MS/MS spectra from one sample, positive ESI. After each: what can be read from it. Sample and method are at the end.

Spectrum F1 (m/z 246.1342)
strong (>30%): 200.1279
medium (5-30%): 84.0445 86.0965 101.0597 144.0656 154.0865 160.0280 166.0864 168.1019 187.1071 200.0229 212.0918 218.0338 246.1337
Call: Likely formula C11H19NO5 ([M+H]+, ion C11H20NO5+). Likely class: Carboxylic acids and derivatives. Confidence 0.80. Eluted at 100 s.
Peak formulas, by exact mass: 246.1337 C11H20NO5+ precursor; 212.0918 C10H14NO4+ loss of CH6O; 200.1279 C10H18NO3+ loss of CH2O2; 168.1019 C9H14NO2+ loss of C2H6O3; 166.0864 C9H12NO2+ loss of C2H8O3; 154.0865 C8H12NO2+ loss of C3H8O3; 144.0656 C6H10NO3+; 101.0597 C5H9O2+; 86.0965 C5H12N+; 84.0445 C4H6NO+

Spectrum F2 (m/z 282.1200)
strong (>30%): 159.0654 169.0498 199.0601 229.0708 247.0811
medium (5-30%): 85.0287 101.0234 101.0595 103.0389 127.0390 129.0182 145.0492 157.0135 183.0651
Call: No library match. Formula: undetermined. By mass alone: 103.0389 C4H7O3+, 101.0234 C4H5O3+, 85.0287 C4H5O2+. Eluted at 100 s.

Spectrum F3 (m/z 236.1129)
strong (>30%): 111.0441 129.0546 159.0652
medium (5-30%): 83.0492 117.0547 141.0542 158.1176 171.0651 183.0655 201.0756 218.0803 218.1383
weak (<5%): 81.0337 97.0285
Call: Likely triacetin, CC(=O)OCC(COC(C)=O)OC(C)=O (C9H14O6, [M+NH4]+). Confidence 0.73. Eluted at 101 s.
Ranked candidates for C9H14O6 [M+NH4]+: triacetin, CC(=O)OCC(COC(C)=O)OC(C)=O (73%); 1,1-diacetyloxypropan-2-yl acetate, CC(=O)OC(C)C(OC(C)=O)OC(C)=O (4%); not listed (23%)
Peak formulas, by exact mass: 201.0756 C9H13O5+ loss of H2O + NH3; 183.0655 C9H11O4+ loss of 2 H2O + NH3; 171.0651 C8H11O4+ loss of CH7NO2; 159.0652 C7H11O4+ loss of C2H7NO2; 158.1176 C8H16NO2+ loss of CH2O4; 141.0542 C7H9O3+ loss of C2H9NO3; 129.0546 C6H9O3+; 117.0547 C5H9O3+; 111.0441 C6H7O2+; 97.0285 C5H5O2+; 83.0492 C5H7O+

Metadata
Organism or sample type: Serratia plymuthica
Instrument: Q-Exactive
Preparation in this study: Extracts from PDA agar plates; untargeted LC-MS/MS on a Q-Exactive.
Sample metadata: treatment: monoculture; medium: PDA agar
Data set: Fusarium - Serratia Interaction
Accession: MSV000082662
